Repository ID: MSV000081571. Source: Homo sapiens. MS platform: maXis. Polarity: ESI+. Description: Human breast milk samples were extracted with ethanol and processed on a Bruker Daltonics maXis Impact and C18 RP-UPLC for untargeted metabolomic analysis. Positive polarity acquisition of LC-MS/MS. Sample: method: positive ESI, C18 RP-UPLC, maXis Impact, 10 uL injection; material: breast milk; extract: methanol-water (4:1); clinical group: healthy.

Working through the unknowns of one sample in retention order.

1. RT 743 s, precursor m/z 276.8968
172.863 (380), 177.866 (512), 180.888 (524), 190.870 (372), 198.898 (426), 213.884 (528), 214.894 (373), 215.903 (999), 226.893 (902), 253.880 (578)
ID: Reads as inorganic or metal-containing ion. Confidence 0.80.

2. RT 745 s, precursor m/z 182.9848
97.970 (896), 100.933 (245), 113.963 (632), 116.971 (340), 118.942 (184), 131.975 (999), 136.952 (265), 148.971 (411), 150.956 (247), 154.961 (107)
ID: Reads as inorganic or metal-containing ion. Confidence 0.80.

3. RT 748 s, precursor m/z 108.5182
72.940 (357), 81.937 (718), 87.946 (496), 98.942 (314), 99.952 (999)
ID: Reads as inorganic or metal-containing ion. Confidence 0.80.
